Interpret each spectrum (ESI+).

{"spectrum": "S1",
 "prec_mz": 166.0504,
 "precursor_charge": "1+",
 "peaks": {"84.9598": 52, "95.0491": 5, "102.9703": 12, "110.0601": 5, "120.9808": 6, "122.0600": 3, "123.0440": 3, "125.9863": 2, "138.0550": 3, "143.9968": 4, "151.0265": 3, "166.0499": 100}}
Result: Probably not a sample metabolite as such: calcium adduct ion, CaC2H12N3O3+. Confidence 0.59. Observed at 196 s.

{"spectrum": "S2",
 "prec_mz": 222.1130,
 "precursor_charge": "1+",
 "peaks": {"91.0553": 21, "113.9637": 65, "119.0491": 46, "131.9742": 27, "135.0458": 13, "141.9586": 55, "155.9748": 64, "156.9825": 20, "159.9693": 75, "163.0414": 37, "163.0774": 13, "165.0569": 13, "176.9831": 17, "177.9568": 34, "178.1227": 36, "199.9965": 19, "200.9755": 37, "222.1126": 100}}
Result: The ion is C12H16NO3+. A better scan would help confirm this. Some main peaks are unassigned, so the spectrum may be mixed. Observed at 208 s.

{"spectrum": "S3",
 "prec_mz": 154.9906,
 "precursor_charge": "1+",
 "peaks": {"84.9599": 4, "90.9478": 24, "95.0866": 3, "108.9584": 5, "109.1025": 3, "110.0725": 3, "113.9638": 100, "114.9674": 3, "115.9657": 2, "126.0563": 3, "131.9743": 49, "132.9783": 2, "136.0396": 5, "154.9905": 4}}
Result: Reads as inorganic or metal-containing ion. Confidence 0.80. Observed at 194 s.

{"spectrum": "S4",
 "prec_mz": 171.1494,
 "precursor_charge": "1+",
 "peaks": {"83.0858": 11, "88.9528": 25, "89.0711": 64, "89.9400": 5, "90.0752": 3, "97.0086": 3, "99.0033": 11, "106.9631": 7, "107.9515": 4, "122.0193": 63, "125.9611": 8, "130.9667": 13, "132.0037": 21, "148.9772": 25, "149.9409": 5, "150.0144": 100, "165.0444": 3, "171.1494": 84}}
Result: Ion formula probably C9H19N2O+. This spectrum alone may not be enough to confirm it. Some main peaks are unassigned, so the spectrum may be mixed. Observed at 203 s.

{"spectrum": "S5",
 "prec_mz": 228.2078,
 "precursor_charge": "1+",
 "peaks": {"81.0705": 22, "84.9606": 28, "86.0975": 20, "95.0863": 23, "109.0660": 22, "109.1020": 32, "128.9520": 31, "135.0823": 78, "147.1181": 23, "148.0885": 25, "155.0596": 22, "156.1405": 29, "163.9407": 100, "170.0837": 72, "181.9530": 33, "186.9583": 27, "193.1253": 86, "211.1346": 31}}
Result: Ion formula probably C12H26N3O+. This spectrum alone may not be enough to confirm it. Observed at 192 s.

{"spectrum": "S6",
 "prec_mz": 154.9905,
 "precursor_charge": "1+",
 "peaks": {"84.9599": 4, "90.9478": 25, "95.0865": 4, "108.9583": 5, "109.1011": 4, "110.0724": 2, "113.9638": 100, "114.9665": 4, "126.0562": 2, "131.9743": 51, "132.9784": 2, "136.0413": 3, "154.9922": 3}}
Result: Reads as inorganic or metal-containing ion. Confidence 0.80. Observed at 204 s.

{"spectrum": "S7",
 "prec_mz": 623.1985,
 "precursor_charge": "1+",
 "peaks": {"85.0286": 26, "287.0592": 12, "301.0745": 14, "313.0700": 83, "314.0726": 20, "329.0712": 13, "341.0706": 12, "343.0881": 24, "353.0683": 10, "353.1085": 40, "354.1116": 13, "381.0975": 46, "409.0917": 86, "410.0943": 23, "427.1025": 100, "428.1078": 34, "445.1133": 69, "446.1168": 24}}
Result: Ion C29H35O15+, likely [M+H]+ of C29H34O15; structure open. Confidence 0.76. Observed at 206 s.
Annotated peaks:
  m/z 85.0286 C4H5O2+
  m/z 313.0700 C17H13O6+
  m/z 329.0712 C10H17O12+
  m/z 341.0706 C11H17O12+
  m/z 343.0881 C11H19O12+
  m/z 353.1085 C13H21O11+
  m/z 381.0975 C21H17O7+
  m/z 427.1025 C22H19O9+ loss of C7H16O6
  m/z 445.1133 C22H21O10+ loss of C7H14O5

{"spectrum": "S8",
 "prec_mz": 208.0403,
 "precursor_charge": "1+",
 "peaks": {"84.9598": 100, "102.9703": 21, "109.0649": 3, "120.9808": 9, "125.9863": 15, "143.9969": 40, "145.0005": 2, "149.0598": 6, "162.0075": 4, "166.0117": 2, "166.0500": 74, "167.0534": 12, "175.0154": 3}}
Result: Probably not a sample metabolite as such: calcium adduct ion, CaC7H10N3O2+. A better scan would help confirm this. Confidence 0.72. Observed at 199 s.

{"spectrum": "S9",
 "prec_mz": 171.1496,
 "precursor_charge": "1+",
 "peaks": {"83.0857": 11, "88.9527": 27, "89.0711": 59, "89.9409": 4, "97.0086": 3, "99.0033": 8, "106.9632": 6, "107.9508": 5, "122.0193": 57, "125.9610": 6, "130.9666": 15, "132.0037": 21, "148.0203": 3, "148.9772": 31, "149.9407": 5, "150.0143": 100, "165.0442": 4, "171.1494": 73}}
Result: Ion formula probably C9H19N2O+. This spectrum alone may not be enough to confirm it. Some main peaks are unassigned, so the spectrum may be mixed. Observed at 195 s.

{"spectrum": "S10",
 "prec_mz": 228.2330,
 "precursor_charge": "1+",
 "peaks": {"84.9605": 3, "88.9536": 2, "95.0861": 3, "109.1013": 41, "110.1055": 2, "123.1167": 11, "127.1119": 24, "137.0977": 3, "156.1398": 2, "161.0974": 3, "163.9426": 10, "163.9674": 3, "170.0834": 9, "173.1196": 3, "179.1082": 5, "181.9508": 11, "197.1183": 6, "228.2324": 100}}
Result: Ion formula probably C14H30NO+. Confidence 0.68. Observed at 197 s.
Annotated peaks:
  m/z 95.0861 C7H11+ loss of C7H19NO
  m/z 109.1013 C8H13+ loss of C6H17NO
  m/z 123.1167 C9H15+ loss of C5H15NO
  m/z 127.1119 C8H15O+ loss of C6H15N
  m/z 228.2324 C14H30NO+ (precursor)

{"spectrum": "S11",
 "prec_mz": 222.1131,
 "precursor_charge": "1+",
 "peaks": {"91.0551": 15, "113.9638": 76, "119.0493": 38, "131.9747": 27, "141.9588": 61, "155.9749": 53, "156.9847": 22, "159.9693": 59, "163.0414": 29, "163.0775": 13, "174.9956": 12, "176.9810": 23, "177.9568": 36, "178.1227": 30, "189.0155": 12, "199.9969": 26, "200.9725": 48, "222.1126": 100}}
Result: The ion is C12H16NO3+. A better scan would help confirm this. Some main peaks are unassigned, so the spectrum may be mixed. Observed at 198 s.

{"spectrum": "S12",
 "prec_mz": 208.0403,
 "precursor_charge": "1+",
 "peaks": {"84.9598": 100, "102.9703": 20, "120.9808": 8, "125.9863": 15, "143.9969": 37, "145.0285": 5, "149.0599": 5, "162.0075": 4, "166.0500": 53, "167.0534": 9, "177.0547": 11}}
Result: Probably not a sample metabolite as such: calcium adduct ion, CaC7H10N3O2+. Confidence 0.80. Observed at 208 s.

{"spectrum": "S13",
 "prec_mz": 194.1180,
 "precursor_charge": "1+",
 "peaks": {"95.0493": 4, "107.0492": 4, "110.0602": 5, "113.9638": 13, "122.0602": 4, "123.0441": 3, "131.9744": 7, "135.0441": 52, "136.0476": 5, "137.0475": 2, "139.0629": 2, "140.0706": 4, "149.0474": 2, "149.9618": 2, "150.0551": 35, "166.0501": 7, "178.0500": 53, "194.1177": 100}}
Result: Ion C11H16NO2+, likely [M+H]+ of C11H15NO2; structure open. Confidence 0.73. Observed at 194 s.
Annotated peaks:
  m/z 95.0493 C6H7O+ loss of C5H9NO
  m/z 107.0492 C7H7O+ loss of C4H9NO
  m/z 110.0602 C6H8NO+ loss of C5H8O
  m/z 122.0602 C7H8NO+ loss of C4H8O
  m/z 123.0441 C7H7O2+ loss of C4H9N
  m/z 135.0441 C8H7O2+ loss of C3H9N
  m/z 140.0706 C7H10NO2+ loss of C4H6
  m/z 150.0551 C8H8NO2+ loss of C3H8
  m/z 194.1177 C11H16NO2+ (precursor)

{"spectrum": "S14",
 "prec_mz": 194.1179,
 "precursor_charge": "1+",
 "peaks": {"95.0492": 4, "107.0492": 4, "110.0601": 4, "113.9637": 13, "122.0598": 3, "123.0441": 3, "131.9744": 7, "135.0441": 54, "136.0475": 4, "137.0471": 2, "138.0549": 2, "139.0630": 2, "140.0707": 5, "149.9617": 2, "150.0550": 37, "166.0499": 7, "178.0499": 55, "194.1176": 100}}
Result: Ion C11H16NO2+, likely [M+H]+ of C11H15NO2; structure open. Confidence 0.73. Observed at 206 s.
Annotated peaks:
  m/z 95.0492 C6H7O+ loss of C5H9NO
  m/z 107.0492 C7H7O+ loss of C4H9NO
  m/z 110.0601 C6H8NO+ loss of C5H8O
  m/z 122.0598 C7H8NO+ loss of C4H8O
  m/z 123.0441 C7H7O2+ loss of C4H9N
  m/z 135.0441 C8H7O2+ loss of C3H9N
  m/z 138.0549 C7H8NO2+ loss of C4H8
  m/z 140.0707 C7H10NO2+ loss of C4H6
  m/z 150.0550 C8H8NO2+ loss of C3H8
  m/z 194.1176 C11H16NO2+ (precursor)

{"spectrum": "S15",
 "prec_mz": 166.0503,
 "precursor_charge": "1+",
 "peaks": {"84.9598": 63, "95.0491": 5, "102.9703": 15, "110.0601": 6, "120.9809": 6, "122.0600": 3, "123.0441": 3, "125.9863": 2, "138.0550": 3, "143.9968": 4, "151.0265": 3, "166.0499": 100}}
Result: Ion formula probably C8H8NO3+. May be an in-source fragment. Observed at 208 s.

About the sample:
Sample origin: Zea mays with Bacillus subtilis
Acquired on: Q-Exactive
Preparation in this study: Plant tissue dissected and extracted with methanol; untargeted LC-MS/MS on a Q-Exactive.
Extract: methanol
Material: corn plant tissue
Treatment: Bacillus subtilis inoculation
Study: Corn-Bacillus Interaction V
Keywords: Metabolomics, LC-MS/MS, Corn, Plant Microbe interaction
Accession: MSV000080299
